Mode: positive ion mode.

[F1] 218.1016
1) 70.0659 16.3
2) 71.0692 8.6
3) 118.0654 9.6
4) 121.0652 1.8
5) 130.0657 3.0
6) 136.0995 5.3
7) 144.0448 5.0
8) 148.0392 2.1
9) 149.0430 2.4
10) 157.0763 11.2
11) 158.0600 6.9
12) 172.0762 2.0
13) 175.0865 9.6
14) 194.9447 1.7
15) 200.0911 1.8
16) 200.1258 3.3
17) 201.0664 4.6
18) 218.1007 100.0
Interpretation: Precursor loses H2O to 200.0911. By mass alone: 130.0657 C9H8N+, 118.0654 C8H8N+. Possible markers: 130.0657 (indole methylene). Retention time: 97 s.

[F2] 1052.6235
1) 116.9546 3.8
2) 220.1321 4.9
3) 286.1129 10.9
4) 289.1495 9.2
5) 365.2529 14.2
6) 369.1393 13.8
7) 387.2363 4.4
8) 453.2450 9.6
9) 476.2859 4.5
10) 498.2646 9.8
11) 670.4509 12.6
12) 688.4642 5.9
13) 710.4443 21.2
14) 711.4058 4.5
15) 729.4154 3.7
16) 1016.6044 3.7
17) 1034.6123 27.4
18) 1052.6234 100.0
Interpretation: Precursor loses H2O to 1034.6123, 2 H2O to 1016.6044. Retention time: 328 s.

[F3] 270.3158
1) 57.0706 42.5 = C4H9+
2) 71.0860 23.5 = C5H11+ loss of C13H29N
3) 85.1015 10.2 = C6H13+ loss of C12H27N
4) 135.0028 6.8
5) 162.9301 5.6
6) 189.1520 4.6
7) 194.1996 4.8
8) 201.0880 5.8
9) 214.9602 6.2
10) 224.7471 6.3
11) 263.7340 5.0
12) 270.3152 100.0 = precursor
Interpretation: Ion formula C18H40N+; adduct and structure open. A better scan would help confirm this. Retention time: 402 s.

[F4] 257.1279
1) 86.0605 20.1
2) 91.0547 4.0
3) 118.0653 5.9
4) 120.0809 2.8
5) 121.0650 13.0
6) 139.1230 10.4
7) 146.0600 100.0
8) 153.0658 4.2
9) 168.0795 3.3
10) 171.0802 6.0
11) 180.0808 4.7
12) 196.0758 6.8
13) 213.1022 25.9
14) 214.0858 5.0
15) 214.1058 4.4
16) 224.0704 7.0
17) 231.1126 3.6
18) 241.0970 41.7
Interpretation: Tentative formulas, best first: C15H17N2O2+ (score 0.18, explains 82%). By mass alone: 146.0600 C9H8NO+, 139.1230 C8H15N2+, 121.0650 C8H9O+, 118.0653 C8H8N+, 86.0605 C4H8NO+. Retention time: 119 s.

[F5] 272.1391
1) 70.0658 6.0 = C4H8N+
2) 86.0970 9.0 = C5H12N+ loss of C10H6N2O2
3) 107.0496 5.8 = C7H7O+ loss of C8H11N3O
4) 121.0651 23.3 = C8H9O+ loss of C7H9N3O
5) 138.0921 3.7
6) 144.0810 3.3
7) 185.0709 51.5 = C11H9N2O+ loss of C4H9NO
8) 185.1070 21.6 = C12H13N2+ loss of C3H5NO2
9) 202.1343 4.3 = C12H16N3+ loss of C3H2O2
10) 203.0815 22.0 = C11H11N2O2+ loss of C4H7N
11) 213.1033 4.6 = C13H13N2O+ loss of C2H5NO
12) 227.1180 100.0 = C14H15N2O+ loss of CH3NO
13) 231.0771 7.2
14) 231.1127 57.6 = C13H15N2O2+ loss of C2H3N
15) 231.1377 4.0
16) 254.0962 3.1
17) 255.1125 48.4 = C15H15N2O2+ loss of NH3
18) 272.1397 23.2 = precursor
Interpretation: Best ion formula, uncertain: C15H18N3O2+. Retention time: 123 s.

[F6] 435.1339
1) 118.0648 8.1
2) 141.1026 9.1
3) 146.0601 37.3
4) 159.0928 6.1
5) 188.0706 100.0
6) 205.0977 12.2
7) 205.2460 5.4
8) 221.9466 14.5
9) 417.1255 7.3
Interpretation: By mass alone: 146.0601 C9H8NO+, 141.1026 C7H13N2O+. Retention time: 56 s.

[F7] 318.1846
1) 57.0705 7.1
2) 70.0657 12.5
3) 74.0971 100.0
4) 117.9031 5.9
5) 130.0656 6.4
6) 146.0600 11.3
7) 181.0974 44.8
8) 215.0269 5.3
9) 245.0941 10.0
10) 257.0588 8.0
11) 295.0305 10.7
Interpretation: By mass alone: 146.0600 C9H8NO+, 130.0656 C9H8N+, 70.0657 C4H8N+. Retention time: 78 s.

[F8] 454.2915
1) 70.0658 100.0 = C4H8N+
2) 72.0815 4.5 = C4H10N+
3) 74.0975 3.1
4) 85.8955 2.4
5) 86.0971 15.1 = C5H12N+
6) 116.0707 6.9 = C5H10NO2+
7) 198.1482 4.3
8) 229.1554 24.6 = C11H21N2O3+
9) 392.9134 2.3
10) 407.1324 2.3
Interpretation: Best ion formula, uncertain: C23H40N3O6+. Class: Carboxylic acids and derivatives. Retention time: 264 s.

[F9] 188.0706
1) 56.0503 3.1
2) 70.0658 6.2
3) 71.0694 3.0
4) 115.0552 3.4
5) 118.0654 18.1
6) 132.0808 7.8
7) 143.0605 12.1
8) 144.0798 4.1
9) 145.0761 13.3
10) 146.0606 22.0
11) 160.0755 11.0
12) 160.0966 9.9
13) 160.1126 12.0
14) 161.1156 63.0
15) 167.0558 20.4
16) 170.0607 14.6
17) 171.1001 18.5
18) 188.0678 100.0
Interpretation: Precursor loses H2O to 170.0607, CO to 160.0755, C2H2O to 146.0606. By mass alone: 143.0605 C9H7N2+, 132.0808 C9H10N+, 118.0654 C8H8N+. Retention time: 86 s.

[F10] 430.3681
1) 55.0549 5.7 = C4H7+
2) 57.0706 16.6 = C4H9+
3) 74.0972 13.2 = C4H12N+
4) 81.0705 8.2 = C6H9+
5) 97.9461 5.7
6) 103.9269 5.8
7) 146.0976 7.2 = C10H12N+
8) 164.1070 53.3 = C10H14NO+
9) 224.7675 10.1
10) 230.7921 5.5
11) 250.7531 7.3
12) 285.9148 5.9
13) 430.3694 100.0 = precursor
Interpretation: Best ion formula, uncertain: C28H48NO2+. Retention time: 342 s.

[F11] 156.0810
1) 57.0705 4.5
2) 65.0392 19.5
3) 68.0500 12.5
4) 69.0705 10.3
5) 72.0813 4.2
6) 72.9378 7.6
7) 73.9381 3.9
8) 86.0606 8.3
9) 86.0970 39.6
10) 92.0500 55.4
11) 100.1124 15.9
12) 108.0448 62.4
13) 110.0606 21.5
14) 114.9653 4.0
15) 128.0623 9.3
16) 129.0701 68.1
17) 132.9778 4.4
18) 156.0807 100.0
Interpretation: Ion formula C11H10N+; adduct and structure open. Possibly formed in the source. Retention time: 160 s.

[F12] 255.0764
1) 55.0551 4.8
2) 80.9485 12.8
3) 98.0606 17.8
4) 135.8356 4.0
5) 168.0806 4.2 = C12H10N+ loss of C2HNO3
6) 184.0761 17.6 = C12H10NO+ loss of C2HNO2
7) 213.0660 100.0 = C12H9N2O2+ loss of C2H2O
8) 218.8258 11.2
9) 227.0813 6.3 = C13H11N2O2+ loss of CO
10) 237.0662 20.8 = C14H9N2O2+ loss of H2O
11) 255.0766 9.8 = precursor
Interpretation: Ion C14H11N2O3+, likely [M+H]+ of C14H10N2O3; structure open. Retention time: 198 s.
Ranked candidates for C14H10N2O3 [M+H]+: N-Acetylquestiomycin A, CC(=O)Nc1cc2nc3ccccc3oc-2cc1=O (0.20); 3-acetyl-4-(1H-indol-3-yl)pyrrole-2,5-dione, CC(=O)C1=C(c2c[nH]c3ccccc23)C(=O)NC1=O (0.03); Sphecoline F, COc1ccc2c(c1)C1=CC(=O)N=C(C(C)=O)C1=N2 (0.03); not listed (0.74)

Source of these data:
Source: Bacillus subtilis
Study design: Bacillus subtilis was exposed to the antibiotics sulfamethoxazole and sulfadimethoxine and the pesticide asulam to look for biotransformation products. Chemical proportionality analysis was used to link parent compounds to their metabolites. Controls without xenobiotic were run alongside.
Treatment: asulam
Study: ChemProp2-Xenobiotic Metabolism
Tags: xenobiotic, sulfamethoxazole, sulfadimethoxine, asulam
